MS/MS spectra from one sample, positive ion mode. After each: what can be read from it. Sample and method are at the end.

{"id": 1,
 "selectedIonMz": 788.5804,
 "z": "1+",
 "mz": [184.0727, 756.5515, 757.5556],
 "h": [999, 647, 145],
 "assignment": ["C5H15NO4P+", "C42H79NO8P+ loss of CH4O", ""]}
Assignment: Best ion formula, uncertain: C43H83NO9P+.

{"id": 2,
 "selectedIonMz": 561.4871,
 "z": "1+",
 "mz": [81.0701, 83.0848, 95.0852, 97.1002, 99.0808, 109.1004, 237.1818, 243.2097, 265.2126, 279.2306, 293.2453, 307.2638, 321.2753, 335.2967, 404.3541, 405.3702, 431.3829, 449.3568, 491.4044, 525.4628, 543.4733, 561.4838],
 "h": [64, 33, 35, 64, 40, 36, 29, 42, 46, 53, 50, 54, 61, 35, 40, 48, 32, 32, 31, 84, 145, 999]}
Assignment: Best ion formula, uncertain: C36H65O4+.

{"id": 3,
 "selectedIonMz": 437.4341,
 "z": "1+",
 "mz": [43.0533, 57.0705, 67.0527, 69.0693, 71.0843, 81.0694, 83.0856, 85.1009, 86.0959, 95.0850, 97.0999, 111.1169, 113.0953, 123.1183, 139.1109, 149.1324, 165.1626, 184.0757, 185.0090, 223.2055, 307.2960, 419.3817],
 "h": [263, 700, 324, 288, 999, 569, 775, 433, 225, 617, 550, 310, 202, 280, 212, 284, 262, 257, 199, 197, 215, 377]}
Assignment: By mass alone: 149.1324 C11H17+, 111.1169 C8H15+, 95.0850 C7H11+, 86.0959 C5H12N+, 85.1009 C6H13+, 83.0856 C6H11+, 81.0694 C6H9+, 69.0693 C5H9+. No formula scored well. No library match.

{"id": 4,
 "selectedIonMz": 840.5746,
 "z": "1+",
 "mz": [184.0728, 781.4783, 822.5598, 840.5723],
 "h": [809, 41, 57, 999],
 "assignment": ["C5H15NO4P+", "", "C46H81NO9P+ loss of H2O", "C46H83NO10P+ (precursor)"]}
Assignment: A weak lead: PS 40:4, C46H82NO10P, [M+H]+. This spectrum alone may not be enough to confirm it.

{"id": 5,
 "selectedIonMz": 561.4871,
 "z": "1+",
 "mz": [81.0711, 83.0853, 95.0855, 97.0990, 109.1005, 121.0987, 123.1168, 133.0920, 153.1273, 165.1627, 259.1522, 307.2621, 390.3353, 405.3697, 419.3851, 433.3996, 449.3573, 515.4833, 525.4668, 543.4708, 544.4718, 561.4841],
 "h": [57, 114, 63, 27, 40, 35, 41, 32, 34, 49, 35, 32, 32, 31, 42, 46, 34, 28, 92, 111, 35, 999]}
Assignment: Composition C36H65O4+; not identified further.

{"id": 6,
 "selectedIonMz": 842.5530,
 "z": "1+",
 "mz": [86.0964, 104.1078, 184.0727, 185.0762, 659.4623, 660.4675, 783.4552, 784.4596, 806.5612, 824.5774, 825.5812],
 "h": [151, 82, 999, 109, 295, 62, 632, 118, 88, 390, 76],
 "assignment": ["C5H12N+", "", "C5H15NO4P+", "", "C36H68O8P+", "", "", "", "", "", ""]}
Assignment: Best ion formula, uncertain: C45H81NO11P+.

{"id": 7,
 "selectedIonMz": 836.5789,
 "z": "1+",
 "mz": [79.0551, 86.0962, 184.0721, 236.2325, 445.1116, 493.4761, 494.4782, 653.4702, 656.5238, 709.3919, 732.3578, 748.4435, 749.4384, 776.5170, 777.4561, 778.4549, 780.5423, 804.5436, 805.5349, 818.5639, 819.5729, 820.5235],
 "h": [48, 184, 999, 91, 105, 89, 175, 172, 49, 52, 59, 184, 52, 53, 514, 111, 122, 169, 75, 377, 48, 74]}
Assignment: Best ion formula, uncertain: C47H83NO9P+.

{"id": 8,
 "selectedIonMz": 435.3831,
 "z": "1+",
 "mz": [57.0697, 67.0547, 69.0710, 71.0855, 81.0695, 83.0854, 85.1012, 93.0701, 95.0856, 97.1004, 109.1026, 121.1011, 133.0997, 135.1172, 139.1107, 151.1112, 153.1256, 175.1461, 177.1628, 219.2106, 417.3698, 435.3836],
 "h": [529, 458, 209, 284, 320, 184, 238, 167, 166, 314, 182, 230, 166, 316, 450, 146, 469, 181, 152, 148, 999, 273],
 "assignment": ["C4H9+", "C5H7+", "", "C5H11+", "C6H9+", "C6H11+", "C6H13+", "C7H9+", "C7H11+", "C7H13+", "", "C9H13+", "", "C10H15+", "C9H15O+", "C10H15O+", "", "", "C13H21+", "C16H27+", "", "C28H51O3+ (precursor)"]}
Assignment: Best ion formula, uncertain: C28H51O3+. This scan alone may not settle the call.

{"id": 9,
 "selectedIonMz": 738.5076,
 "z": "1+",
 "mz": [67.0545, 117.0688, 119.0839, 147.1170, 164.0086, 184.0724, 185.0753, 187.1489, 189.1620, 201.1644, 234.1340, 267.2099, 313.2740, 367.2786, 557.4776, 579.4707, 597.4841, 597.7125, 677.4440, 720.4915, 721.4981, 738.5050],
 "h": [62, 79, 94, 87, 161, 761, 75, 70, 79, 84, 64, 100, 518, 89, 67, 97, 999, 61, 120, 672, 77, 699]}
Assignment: Composition C41H73NO8P+; not identified further.

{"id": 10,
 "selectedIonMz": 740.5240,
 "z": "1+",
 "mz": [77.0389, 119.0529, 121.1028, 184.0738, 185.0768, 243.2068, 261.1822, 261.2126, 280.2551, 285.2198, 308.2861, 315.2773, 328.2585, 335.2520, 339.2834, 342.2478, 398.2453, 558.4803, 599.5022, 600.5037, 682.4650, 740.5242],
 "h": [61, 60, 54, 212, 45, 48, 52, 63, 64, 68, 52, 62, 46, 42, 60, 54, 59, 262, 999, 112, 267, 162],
 "assignment": ["C6H5+", "", "", "C5H15NO4P+", "", "", "", "", "", "C20H29O+", "", "", "", "", "", "", "", "", "C39H67O4+", "", "", "C41H75NO8P+ (precursor)"]}
Assignment: Best ion formula, uncertain: C41H75NO8P+. Likely class: Glycerophospholipids.

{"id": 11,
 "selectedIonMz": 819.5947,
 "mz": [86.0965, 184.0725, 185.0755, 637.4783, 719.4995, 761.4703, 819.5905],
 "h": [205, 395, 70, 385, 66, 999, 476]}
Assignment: Best ion formula, uncertain: C44H85NO10P+. What was isolated is the M+1 isotope of that ion.

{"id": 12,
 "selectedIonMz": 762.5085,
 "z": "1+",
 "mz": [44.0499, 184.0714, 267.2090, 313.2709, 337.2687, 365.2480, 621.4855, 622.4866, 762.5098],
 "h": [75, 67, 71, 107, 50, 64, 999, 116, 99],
 "assignment": ["C2H6N+", "", "C20H27+", "", "", "C25H33O2+", "C41H65O4+", "", "C43H73NO8P+ (precursor)"]}
Assignment: Best ion formula, uncertain: C43H73NO8P+. Likely class: Glycerophospholipids.

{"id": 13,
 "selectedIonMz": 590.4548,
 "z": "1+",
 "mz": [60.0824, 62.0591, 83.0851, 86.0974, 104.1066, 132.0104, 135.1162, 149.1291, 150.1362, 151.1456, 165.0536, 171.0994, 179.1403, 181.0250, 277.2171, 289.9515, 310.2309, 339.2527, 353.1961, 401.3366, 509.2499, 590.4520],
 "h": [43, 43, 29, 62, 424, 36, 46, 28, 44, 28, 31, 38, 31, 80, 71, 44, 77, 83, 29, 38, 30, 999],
 "assignment": ["", "C2H8NO+", "C6H11+", "", "C5H14NO+", "", "C10H15+", "", "", "", "C9H9O3+", "", "", "C5H10O5P+", "", "", "", "", "", "", "", "C32H65NO6P+ (precursor)"]}
Assignment: A weak lead: LPC O-24:2, C32H64NO6P, [M+H]+.

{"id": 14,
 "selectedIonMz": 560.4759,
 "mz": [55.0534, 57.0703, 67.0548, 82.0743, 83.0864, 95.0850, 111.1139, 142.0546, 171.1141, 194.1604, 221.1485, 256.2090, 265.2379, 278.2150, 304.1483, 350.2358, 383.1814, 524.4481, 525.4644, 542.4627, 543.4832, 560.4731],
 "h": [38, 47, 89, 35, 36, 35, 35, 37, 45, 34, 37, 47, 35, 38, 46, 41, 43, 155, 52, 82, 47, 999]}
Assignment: By mass alone: 95.0850 C7H11+, 57.0703 C4H9+, 55.0534 C4H7+. No formula scored well. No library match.

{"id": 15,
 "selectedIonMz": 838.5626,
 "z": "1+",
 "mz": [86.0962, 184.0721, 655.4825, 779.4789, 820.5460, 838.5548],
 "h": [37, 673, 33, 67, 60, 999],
 "assignment": ["C5H12N+", "C5H15NO4P+", "C41H68O4P+", "", "C46H79NO9P+ loss of H2O", "C46H81NO10P+ (precursor)"]}
Assignment: Ion C46H81NO10P+, likely [M+H]+ of C46H80NO10P; structure open. Likely class: Glycerophospholipids.

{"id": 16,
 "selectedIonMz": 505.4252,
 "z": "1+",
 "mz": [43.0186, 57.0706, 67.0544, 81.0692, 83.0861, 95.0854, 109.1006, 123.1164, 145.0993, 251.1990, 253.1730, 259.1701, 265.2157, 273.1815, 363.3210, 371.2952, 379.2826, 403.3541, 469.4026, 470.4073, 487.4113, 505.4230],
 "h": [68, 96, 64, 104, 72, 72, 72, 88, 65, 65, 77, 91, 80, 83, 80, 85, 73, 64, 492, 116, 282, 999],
 "assignment": ["C2H3O+", "C4H9+", "C5H7+", "C6H9+", "C6H11+", "C7H11+", "C8H13+", "C9H15+", "", "C16H27O2+", "", "", "C17H29O2+", "", "", "", "C23H39O4+", "", "C32H53O2+ loss of 2 H2O", "", "", "C32H57O4+ (precursor)"]}
Assignment: Best ion formula, uncertain: C32H57O4+.

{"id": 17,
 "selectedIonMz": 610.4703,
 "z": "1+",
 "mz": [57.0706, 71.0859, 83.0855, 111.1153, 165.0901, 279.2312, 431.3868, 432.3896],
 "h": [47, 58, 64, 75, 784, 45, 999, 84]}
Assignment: By mass alone: 83.0855 C6H11+, 71.0859 C5H11+. No formula scored well. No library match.

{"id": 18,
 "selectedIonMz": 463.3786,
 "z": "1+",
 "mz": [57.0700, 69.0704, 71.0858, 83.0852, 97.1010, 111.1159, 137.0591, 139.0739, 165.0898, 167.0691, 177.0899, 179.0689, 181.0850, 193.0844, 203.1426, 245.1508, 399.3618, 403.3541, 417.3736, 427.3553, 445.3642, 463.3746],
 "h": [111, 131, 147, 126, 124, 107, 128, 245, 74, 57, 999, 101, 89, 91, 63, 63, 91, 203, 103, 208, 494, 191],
 "assignment": ["C4H9+", "C5H9+", "C5H11+", "C6H11+", "C7H13+", "C8H15+", "C8H9O2+", "", "C10H13O2+", "C9H11O3+", "C11H13O2+", "C10H11O3+", "C10H13O3+", "", "C14H19O+", "", "C28H47O+ loss of CH2O2 + H2O", "", "", "C29H47O2+ loss of 2 H2O", "", "C29H51O4+ (precursor)"]}
Assignment: Ion C29H51O4+, likely [M+H]+ of C29H50O4; structure open.
Structure candidates for C29H50O4 [M+H]+, most likely first: CC1=C(C)C(=O)C2(CCC(C)(O)CCCC(C)CCCC(C)CCCC(C)C)OC2(C)C1=O, p=12%; Alpha-Tocospiro A, CC(=O)C1(O)C(C)=C(C)C(=O)C12CCC(C)(CCCC(C)CCCC(C)CCCC(C)C)O2, p=8%; CC1=C(CCC(C)(O)CCCC(C)CCCC(C)CCCC(C)C)C(=O)C2(C)OC2(C)C1=O, p=8%; CC(=O)C12OC(C)(CCCC(C)CCCC(C)CCCC(C)C)CCC1(O)C(=O)C(C)=C2C, p=6%; CC1=C(C)C(=O)C2(CCC(C)(CCCC(C)CCCC(C)CCCC(C)C)O2)C(C)(O)C1=O, p=4%; none of these, p=62%

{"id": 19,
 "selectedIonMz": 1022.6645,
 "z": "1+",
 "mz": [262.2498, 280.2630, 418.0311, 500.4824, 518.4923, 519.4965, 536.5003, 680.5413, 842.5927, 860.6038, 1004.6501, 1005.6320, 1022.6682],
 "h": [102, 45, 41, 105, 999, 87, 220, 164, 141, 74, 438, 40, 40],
 "assignment": ["", "C18H34NO+", "", "C34H62NO+", "C34H64NO2+", "", "", "", "", "", "C52H94NO17+ loss of H2O", "C52H93O18+ loss of NH3", "C52H96NO18+ (precursor)"]}
Assignment: [M+H]+ of C52H95NO18; a weak lead is CCCCCCCCCC=CCCC=CC(O)C(COC1OC(CO)C(OC2OC(CO)C(OC3OC(CO)C(O)C(O)C3O)C(O)C2O)C(O)C1O)NC(=O)CCCCCCCCCCCCCCC or something close to it. Likely class: Sphingolipids.
Structure candidates for C52H95NO18 [M+H]+, most likely first: CCCCCCCCCC=CCCC=CC(O)C(COC1OC(CO)C(OC2OC(CO)C(OC3OC(CO)C(O)C(O)C3O)C(O)C2O)C(O)C1O)NC(=O)CCCCCCCCCCCCCCC, p=31%; CCCCCCCCCCCCCCCCCCCCCCCC=CCCC=CC(O)C(COC1OC(CO)C(OC2OC(CO)C(OC3OC(CO)C(O)C(O)C3O)C(O)C2O)C(O)C1O)NC(C)=O, p=5%; CCCCCCCCCCCCCCCCCCCCCCC=CCCC=CC(O)C(COC1OC(CO)C(OC2OC(CO)C(OC3OC(CO)C(O)C(O)C3O)C(O)C2O)C(O)C1O)NC(=O)CC, p=4%; none of these, p=60%

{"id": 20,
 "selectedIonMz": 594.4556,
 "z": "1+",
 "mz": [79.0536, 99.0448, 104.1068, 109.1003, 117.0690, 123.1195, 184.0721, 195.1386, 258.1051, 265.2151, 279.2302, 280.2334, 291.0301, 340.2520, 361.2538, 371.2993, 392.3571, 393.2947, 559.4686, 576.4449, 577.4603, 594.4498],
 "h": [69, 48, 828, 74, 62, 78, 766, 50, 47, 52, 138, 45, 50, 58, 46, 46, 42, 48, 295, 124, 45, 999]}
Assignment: Neutral losses: H2O to 576.4449. By mass alone: 117.0690 C9H9+, 109.1003 C8H13+, 104.1068 C5H14NO+, 79.0536 C6H7+. Possible markers: 104.1068 (choline). No formula scored well. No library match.

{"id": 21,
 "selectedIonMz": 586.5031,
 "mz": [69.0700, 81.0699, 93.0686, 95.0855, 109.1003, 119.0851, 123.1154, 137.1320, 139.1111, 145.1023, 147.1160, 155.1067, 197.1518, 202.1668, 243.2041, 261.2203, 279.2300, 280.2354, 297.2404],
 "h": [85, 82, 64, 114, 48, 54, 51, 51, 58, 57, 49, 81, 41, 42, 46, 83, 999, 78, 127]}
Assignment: Best ion formula, uncertain: C34H68NO6+.

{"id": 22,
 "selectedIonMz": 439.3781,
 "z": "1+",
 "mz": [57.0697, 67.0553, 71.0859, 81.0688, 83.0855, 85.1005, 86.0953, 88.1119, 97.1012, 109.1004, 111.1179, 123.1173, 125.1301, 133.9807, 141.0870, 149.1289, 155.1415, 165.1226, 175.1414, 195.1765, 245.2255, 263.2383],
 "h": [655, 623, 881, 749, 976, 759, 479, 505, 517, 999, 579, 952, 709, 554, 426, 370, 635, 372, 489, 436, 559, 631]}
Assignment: By mass alone: 165.1226 C6H17N2O3+, 109.1004 C8H13+, 97.1012 C7H13+, 88.1119 C5H14N+, 85.1005 C6H13+, 83.0855 C6H11+, 71.0859 C5H11+, 57.0697 C4H9+. No formula scored well. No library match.

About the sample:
Organism or sample type: Homo sapiens
Acquired on: 6545 Q-TOF LC/MS
Project: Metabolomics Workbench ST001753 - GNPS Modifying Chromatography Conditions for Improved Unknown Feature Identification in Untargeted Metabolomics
Tags: GNPS
Repository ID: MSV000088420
